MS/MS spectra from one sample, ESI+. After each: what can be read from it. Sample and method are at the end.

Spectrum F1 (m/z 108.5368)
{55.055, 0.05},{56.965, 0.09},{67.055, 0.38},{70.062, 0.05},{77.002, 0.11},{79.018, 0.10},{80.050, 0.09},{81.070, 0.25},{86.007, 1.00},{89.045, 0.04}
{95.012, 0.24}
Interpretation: Not annotated. RT 336 s.

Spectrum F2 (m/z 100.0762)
{55.018, 0.13} (C3H3O+ (C2H7N lost)),{55.055, 0.25} (C4H7+ (CH3NO lost)),{56.050, 0.04} (C3H6N+ (C2H4O lost)),{57.071, 0.14} (C4H9+ (HNCO lost)),{58.066, 0.04} (C3H8N+ (C2H2O lost)),{58.961, 0.04},{72.045, 0.03} (C3H6NO+ (C2H4 lost)),{72.081, 0.09} (C4H10N+ (CO lost)),{78.112, 0.02},{82.029, 0.04}
{82.065, 0.07} (C5H8N+ (H2O lost)),{83.013, 0.19},{83.025, 0.03},{83.050, 0.13} (C5H7O+ (NH3 lost)),{83.086, 0.19},{100.076, 1.00} (precursor)
Interpretation: Likely formula C5H9NO ([M+H]+, ion C5H10NO+). RT 336 s.

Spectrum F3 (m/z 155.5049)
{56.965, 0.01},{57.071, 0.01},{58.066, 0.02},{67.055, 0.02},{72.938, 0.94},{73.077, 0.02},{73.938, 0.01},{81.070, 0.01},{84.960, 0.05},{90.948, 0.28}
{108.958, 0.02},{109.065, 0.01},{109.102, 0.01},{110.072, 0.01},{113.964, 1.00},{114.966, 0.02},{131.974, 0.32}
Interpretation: Likely inorganic or metal-containing ion. RT 336 s.

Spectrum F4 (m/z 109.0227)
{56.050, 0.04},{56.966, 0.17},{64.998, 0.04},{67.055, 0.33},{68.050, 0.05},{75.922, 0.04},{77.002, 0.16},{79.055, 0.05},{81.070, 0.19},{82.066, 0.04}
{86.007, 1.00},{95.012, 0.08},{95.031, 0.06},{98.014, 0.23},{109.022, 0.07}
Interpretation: No confident match or formula. RT 336 s.

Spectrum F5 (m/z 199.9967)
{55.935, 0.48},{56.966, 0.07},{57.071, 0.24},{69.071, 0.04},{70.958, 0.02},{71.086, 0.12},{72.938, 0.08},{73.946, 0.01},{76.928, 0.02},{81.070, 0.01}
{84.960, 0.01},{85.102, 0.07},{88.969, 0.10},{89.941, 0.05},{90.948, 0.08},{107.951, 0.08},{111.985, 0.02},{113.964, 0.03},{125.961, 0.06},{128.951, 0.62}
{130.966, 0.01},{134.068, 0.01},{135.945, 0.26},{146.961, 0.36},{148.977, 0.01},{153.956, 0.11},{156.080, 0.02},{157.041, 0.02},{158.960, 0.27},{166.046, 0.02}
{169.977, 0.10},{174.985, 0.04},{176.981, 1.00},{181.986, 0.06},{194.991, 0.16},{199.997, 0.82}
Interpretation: Likely inorganic or metal-containing ion. RT 338 s.

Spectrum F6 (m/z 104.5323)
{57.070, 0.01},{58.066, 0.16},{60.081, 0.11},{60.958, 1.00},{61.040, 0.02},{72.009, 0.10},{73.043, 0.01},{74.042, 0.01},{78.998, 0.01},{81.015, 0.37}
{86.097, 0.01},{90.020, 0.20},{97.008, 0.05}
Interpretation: No annotation. RT 338 s.

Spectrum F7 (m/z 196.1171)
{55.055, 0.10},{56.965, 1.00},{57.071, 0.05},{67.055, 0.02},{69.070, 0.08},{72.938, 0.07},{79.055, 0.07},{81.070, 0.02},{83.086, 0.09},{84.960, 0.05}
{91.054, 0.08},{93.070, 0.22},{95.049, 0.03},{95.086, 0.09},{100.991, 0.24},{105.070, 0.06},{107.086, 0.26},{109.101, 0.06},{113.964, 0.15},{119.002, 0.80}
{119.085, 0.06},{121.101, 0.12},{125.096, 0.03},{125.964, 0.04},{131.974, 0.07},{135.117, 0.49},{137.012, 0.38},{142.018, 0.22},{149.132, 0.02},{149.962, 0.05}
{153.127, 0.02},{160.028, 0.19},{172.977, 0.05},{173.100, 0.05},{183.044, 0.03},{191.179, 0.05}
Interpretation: Small ions: 135.117 C10H15+, 121.101 C9H13+, 119.085 C9H11+, 109.101 C8H13+, 107.086 C8H11+, 105.070 C8H9+, 95.086 C7H11+, 93.070 C7H9+, 91.054 C7H7+, 83.086 C6H11+, 79.055 C6H7+, 69.070 C5H9+, 55.055 C4H7+. RT 339 s.

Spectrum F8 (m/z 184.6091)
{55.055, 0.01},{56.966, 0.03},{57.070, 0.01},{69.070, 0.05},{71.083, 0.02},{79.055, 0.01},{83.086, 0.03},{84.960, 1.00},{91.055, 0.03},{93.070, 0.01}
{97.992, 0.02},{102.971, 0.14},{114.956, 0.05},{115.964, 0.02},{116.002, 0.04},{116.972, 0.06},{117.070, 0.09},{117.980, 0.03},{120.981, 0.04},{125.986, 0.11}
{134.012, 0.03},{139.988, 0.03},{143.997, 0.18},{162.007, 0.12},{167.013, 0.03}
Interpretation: Likely inorganic or metal-containing ion. RT 339 s.

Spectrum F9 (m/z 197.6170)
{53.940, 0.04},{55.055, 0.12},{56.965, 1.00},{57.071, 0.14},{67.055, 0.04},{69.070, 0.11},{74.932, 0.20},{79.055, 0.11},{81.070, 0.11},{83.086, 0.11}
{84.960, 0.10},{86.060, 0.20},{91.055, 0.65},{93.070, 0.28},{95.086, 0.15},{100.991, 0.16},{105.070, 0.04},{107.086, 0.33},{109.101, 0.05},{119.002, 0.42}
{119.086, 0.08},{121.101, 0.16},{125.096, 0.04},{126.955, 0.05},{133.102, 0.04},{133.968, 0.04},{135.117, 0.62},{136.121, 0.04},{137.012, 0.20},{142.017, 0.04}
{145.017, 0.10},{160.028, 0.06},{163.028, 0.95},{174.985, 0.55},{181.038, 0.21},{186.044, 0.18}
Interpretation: Unassigned. RT 339 s.

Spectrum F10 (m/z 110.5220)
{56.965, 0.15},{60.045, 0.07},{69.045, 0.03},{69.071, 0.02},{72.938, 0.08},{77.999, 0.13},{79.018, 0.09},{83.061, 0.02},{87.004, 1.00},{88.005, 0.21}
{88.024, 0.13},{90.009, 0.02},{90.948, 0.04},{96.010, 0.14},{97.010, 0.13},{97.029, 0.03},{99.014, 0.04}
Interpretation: No annotation. RT 341 s.

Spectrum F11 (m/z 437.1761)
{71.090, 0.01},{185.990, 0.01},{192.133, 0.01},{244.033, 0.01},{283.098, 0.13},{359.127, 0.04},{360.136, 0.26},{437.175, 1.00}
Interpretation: Formula candidates: C26H26FO5+ (score 0.25, explains 82%). RT 341 s.

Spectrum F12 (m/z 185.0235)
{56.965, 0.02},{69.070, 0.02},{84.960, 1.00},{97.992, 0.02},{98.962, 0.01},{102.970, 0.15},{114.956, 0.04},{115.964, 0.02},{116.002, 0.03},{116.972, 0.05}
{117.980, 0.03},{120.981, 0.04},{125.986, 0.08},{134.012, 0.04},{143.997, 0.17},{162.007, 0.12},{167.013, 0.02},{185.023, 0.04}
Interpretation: Reads as calcium adduct ion (CaC5H9N2O3+). RT 343 s.

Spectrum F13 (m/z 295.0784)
{53.039, 0.01},{57.071, 0.01},{67.055, 0.01},{79.055, 1.00} (C6H7+),{84.960, 0.02},{90.977, 0.02},{95.049, 0.06} (C6H7O+),{105.034, 0.05} (C7H5O+ (C11H10OS lost)),{105.044, 0.01},{107.049, 0.67} (C7H7O+ (C11H8OS lost))
{115.055, 0.01},{117.070, 0.04} (C9H9+ (C9H6O2S lost)),{128.062, 0.21} (C10H8+•),{161.042, 0.40} (C10H9S+ (C8H6O2 lost)),{171.026, 0.13} (C11H7S+ (C7H8O2 lost)),{189.037, 0.50} (C11H9OS+ (C7H6O lost)),{207.252, 0.01},{230.930, 0.01},{231.971, 0.01},{248.940, 0.02}
{249.073, 0.02},{277.067, 0.02},{295.078, 0.71} (precursor)
Interpretation: Best ion formula, uncertain: C18H15O2S+. Another ion of the same compound would help confirm this. RT 345 s.

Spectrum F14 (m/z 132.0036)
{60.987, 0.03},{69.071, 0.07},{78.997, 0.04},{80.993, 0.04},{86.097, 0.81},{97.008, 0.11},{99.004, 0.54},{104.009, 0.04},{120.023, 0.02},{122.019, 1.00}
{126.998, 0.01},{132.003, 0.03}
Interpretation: Reads as magnesium adduct ion (MgC4H5O2Na+). RT 346 s.

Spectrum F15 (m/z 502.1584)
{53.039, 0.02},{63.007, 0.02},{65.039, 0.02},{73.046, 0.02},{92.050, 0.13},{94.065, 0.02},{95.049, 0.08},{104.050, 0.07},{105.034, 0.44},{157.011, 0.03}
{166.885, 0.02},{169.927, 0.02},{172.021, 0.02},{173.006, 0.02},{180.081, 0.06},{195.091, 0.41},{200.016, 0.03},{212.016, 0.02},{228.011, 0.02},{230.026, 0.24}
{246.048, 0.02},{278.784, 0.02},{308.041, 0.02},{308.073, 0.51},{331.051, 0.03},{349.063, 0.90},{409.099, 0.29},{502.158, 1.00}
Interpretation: Small ions: 104.050 C7H6N+, 95.049 C6H7O+, 92.050 C6H6N+. RT 346 s.

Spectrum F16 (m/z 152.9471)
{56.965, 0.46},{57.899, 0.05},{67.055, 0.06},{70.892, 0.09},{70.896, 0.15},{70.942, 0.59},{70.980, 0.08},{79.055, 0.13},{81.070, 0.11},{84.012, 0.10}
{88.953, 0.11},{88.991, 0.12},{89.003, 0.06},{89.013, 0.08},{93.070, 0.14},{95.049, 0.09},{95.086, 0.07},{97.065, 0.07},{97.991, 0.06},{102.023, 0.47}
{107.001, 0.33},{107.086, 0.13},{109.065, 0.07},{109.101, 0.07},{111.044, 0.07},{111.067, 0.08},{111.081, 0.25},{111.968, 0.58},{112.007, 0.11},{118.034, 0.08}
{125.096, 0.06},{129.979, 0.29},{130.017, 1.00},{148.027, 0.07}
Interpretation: Unassigned. RT 349 s.

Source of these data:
Mass spectrometer: Q Exactive Plus
Preparation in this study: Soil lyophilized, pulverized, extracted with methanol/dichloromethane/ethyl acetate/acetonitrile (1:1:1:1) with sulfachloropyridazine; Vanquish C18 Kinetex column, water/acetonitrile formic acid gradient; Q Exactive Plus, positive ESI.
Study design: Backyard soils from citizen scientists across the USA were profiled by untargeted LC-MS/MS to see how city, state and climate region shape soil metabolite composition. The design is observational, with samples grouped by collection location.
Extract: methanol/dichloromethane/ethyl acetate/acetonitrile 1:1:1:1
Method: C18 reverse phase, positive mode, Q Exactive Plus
Material: backyard soil
Setting: city: Oklahoma City
State: OK
Study: Universtiy of Oklahoma USA soils 2019
